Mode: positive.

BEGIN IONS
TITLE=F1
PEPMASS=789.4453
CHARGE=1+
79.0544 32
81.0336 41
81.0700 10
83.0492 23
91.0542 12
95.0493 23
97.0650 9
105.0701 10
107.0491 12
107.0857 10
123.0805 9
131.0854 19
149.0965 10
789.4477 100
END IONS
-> Likely HO-PEG17-OH, OCCOCCOCCOCCOCCOCCOCCOCCOCCOCCOCCOCCOCCOCCOCCOCCOCCO (C34H70O18, [M+Na]+). Class: Organooxygen compounds. Another ion of the same compound would help confirm this. (p = 0.74). Elutes at 197 s.
Fragment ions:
- 79.0544 = C6H7+
- 81.0336 = C5H5O+
- 81.0700 = C6H9+
- 83.0492 = C5H7O+
- 91.0542 = C7H7+
- 95.0493 = C6H7O+
- 97.0650 = C6H9O+
- 105.0701 = C8H9+
- 107.0491 = C7H7O+
- 107.0857 = C8H11+
- 131.0854 = C10H11+
- 149.0965 = C10H13O+
- 789.4477 = precursor

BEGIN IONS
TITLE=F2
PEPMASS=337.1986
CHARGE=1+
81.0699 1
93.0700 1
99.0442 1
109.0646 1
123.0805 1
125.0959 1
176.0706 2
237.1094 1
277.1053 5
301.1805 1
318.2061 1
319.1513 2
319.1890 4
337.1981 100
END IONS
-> Precursor loses H2O to 319.1890. By mass alone: 109.0646 C7H9O+, 99.0442 C5H7O2+, 93.0700 C7H9+, 81.0699 C6H9+. Elutes at 203 s.

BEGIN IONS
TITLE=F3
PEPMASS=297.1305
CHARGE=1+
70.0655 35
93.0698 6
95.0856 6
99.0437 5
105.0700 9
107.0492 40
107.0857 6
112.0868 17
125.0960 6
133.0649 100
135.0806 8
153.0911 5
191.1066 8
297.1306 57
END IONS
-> By mass alone: 135.0806 C9H11O+, 112.0868 C5H10N3+, 107.0857 C8H11+, 107.0492 C7H7O+, 105.0700 C8H9+, 95.0856 C7H11+, 93.0698 C7H9+, 70.0655 C4H8N+. Possible markers: 70.0655 (proline immonium). Tentative formulas, best first: C11H17N6O4+ (92% of fragment height). Elutes at 198 s.

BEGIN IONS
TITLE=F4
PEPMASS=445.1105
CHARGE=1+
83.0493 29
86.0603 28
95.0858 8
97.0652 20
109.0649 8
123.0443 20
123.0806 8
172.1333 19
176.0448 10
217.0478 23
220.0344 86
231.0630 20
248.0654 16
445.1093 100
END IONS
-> Tentatively COc1cc(C(=O)C(CO)Oc2c(OC)cc(C(=O)O)cc2OC)cc(OC)c1O (C20H22O10, [M+Na]+). A better scan would help confirm this. (p = 0.60). Elutes at 200 s.
Possible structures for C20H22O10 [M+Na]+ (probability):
- 0.60 COc1cc(C(=O)C(CO)Oc2c(OC)cc(C(=O)O)cc2OC)cc(OC)c1O
- 0.40 something else
Fragment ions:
- 83.0493 = C5H7O+
- 95.0858 = C7H11+
- 97.0652 = C6H9O+
- 109.0649 = C7H9O+
- 123.0443 = C7H7O2+
- 176.0448 = C8H9NaO3+•
- 217.0478 = C10H10NaO4+
- 220.0344 = C9H9NaO5+•
- 231.0630 = C11H12NaO4+
- 248.0654 = C11H13NaO5+•
- 445.1093 = precursor

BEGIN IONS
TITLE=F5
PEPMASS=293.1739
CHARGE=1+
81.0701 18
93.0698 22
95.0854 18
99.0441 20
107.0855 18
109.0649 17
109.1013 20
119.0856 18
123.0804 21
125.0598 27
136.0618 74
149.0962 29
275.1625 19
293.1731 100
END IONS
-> Precursor loses H2O to 275.1625. By mass alone: 149.0962 C10H13O+, 136.0618 C5H6N5+, 125.0598 C7H9O2+, 119.0856 C9H11+, 109.1013 C8H13+, 109.0649 C7H9O+, 107.0855 C8H11+, 99.0441 C5H7O2+, 95.0854 C7H11+, 93.0698 C7H9+, 81.0701 C6H9+. Possible markers: 136.0618 (protonated adenine). Elutes at 198 s.

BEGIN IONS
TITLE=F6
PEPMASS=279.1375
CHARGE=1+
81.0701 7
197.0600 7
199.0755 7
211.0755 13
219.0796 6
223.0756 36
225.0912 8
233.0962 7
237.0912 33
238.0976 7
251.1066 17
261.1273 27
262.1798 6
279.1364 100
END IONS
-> Precursor loses H2O to 261.1273, C2H4 to 251.1066, C3H6 to 237.0912, C4H8 to 223.0756. Tentative formulas, best first: C19H19O2+ (84% of fragment height); C11H23N2O4S+ (92% of fragment height). Assuming C19H19O2+: fragment formulas: 261.1273 C19H17O+, 251.1066 C17H15O2+, 237.0912 C16H13O2+, 233.0962 C17H13O+, 225.0912 C15H13O2+, 223.0756 C15H11O2+, 219.0796 C16H11O+, 211.0755 C14H11O2+, 199.0755 C13H11O2+, 197.0600 C13H9O2+, 81.0701 C6H9+. Elutes at 201 s.

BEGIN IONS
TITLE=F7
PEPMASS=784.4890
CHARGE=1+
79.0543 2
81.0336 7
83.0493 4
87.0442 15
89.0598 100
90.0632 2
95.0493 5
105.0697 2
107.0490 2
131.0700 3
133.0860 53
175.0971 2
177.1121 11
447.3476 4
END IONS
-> Likely HO-PEG17-OH, OCCOCCOCCOCCOCCOCCOCCOCCOCCOCCOCCOCCOCCOCCOCCOCCOCCO (C34H70O18, [M+NH4]+). A better scan would help confirm this. (p = 0.78). Elutes at 197 s.
Possible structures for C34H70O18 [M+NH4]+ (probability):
- 0.78 HO-PEG17-OH, OCCOCCOCCOCCOCCOCCOCCOCCOCCOCCOCCOCCOCCOCCOCCOCCOCCO
- 0.22 something else
Fragment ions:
- 81.0336 = C5H5O+
- 87.0442 = C4H7O2+
- 89.0598 = C4H9O2+ (*CCOCCO)
- 95.0493 = C6H7O+
- 133.0860 = C6H13O3+ (*CCOCCOCCO)
- 177.1121 = C8H17O4+ (*CCOCCOCCOCCO)

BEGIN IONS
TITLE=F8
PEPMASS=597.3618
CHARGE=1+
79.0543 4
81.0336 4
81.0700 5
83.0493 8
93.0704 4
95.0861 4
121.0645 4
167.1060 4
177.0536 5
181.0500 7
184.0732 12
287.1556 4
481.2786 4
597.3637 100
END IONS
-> By mass alone: 95.0861 C7H11+, 93.0704 C7H9+, 83.0493 C5H7O+, 81.0700 C6H9+, 81.0336 C5H5O+, 79.0543 C6H7+. Elutes at 204 s.

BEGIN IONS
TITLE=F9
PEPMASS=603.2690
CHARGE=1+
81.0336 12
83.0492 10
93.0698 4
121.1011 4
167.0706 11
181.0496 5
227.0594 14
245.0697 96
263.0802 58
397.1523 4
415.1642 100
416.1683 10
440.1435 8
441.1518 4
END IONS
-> By mass alone: 167.0706 C9H11O3+, 83.0492 C5H7O+, 81.0336 C5H5O+. Elutes at 196 s.

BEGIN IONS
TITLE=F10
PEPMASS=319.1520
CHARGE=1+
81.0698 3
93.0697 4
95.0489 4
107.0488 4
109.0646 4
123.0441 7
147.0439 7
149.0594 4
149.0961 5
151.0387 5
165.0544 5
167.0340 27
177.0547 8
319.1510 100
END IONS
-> Ion C16H24NaO5+, likely [M+Na]+ of C16H24O5; structure open. (p = 0.80). Elutes at 198 s.
Fragment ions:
- 81.0698 = C6H9+
- 93.0697 = C7H9+
- 95.0489 = C6H7O+
- 107.0488 = C7H7O+
- 109.0646 = C7H9O+
- 123.0441 = C7H7O2+ (loss of C9H17NaO3)
- 147.0439 = C9H7O2+ (loss of C7H17NaO3)
- 149.0594 = C9H9O2+ (loss of C7H15NaO3)
- 149.0961 = C10H13O+ (loss of C6H11NaO4)
- 151.0387 = C8H7O3+ (loss of C8H17NaO2)
- 165.0544 = C9H9O3+ (loss of C7H15NaO2)
- 167.0340 = C8H7O4+ (loss of C8H17NaO)
- 177.0547 = C10H9O3+ (loss of C6H15NaO2)
- 319.1510 = precursor

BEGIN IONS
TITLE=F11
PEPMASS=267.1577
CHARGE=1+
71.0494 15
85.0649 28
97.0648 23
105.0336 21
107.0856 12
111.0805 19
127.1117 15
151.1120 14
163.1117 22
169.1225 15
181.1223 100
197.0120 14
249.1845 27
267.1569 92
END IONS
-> By mass alone: 169.1225 C10H17O2+, 163.1117 C11H15O+, 151.1120 C10H15O+, 127.1117 C8H15O+, 111.0805 C7H11O+, 107.0856 C8H11+, 97.0648 C6H9O+, 85.0649 C5H9O+, 71.0494 C4H7O+. Elutes at 203 s.

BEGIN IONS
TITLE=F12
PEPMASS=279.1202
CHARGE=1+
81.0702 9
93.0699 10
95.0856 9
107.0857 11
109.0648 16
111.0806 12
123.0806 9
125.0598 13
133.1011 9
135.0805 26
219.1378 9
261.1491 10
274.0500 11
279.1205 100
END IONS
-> Tentative composition C13H20NaO5+. (p = 0.51). Elutes at 196 s.
Fragment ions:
- 81.0702 = C6H9+ (loss of C7H11NaO5)
- 93.0699 = C7H9+ (loss of C6H11NaO5)
- 95.0856 = C7H11+ (loss of C6H9NaO5)
- 107.0857 = C8H11+ (loss of C5H9NaO5)
- 109.0648 = C7H9O+ (loss of C6H11NaO4)
- 111.0806 = C7H11O+ (loss of C6H9NaO4)
- 125.0598 = C7H9O2+ (loss of C6H11NaO3)
- 133.1011 = C10H13+ (loss of C3H7NaO5)
- 135.0805 = C9H11O+ (loss of C4H9NaO4)
- 279.1205 = precursor

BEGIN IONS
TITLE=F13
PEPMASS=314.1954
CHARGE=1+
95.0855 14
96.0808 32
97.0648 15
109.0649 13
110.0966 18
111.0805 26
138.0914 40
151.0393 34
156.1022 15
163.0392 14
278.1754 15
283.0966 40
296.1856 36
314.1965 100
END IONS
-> Composition C16H28NO5+; not identified further. (p = 0.95). Elutes at 199 s.
Fragment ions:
- 95.0855 = C7H11+
- 96.0808 = C6H10N+
- 97.0648 = C6H9O+
- 109.0649 = C7H9O+
- 110.0966 = C7H12N+
- 111.0805 = C7H11O+
- 138.0914 = C8H12NO+ (loss of C8H16O4)
- 151.0393 = C8H7O3+ (loss of C8H21NO2)
- 156.1022 = C8H14NO2+ (loss of C8H14O3)
- 163.0392 = C9H7O3+ (loss of C7H21NO2)
- 278.1754 = C16H24NO3+ (loss of 2 H2O)
- 296.1856 = C16H26NO4+ (loss of H2O)
- 314.1965 = precursor

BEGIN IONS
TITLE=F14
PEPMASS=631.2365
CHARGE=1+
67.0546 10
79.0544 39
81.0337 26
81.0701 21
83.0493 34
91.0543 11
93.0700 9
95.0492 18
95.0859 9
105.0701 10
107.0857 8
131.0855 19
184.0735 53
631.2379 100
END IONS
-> By mass alone: 131.0855 C10H11+, 107.0857 C8H11+, 105.0701 C8H9+, 95.0859 C7H11+, 95.0492 C6H7O+, 93.0700 C7H9+, 91.0543 C7H7+, 83.0493 C5H7O+, 81.0701 C6H9+, 81.0337 C5H5O+, 79.0544 C6H7+, 67.0546 C5H7+. Possible markers: 91.0543 (benzyl or tropylium). Elutes at 202 s.

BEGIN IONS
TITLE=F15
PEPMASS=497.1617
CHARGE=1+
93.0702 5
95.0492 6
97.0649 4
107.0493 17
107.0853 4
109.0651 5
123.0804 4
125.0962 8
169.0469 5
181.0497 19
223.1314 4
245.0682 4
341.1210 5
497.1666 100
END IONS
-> By mass alone: 109.0651 C7H9O+, 107.0853 C8H11+, 107.0493 C7H7O+, 97.0649 C6H9O+, 95.0492 C6H7O+, 93.0702 C7H9+. Elutes at 197 s.

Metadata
MS platform: Q Exactive
Study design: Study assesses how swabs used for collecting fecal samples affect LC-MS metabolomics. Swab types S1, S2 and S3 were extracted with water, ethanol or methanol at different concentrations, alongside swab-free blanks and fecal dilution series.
Run type: blank
Method: C18 RP-UHPLC Q Exactive positive
Project: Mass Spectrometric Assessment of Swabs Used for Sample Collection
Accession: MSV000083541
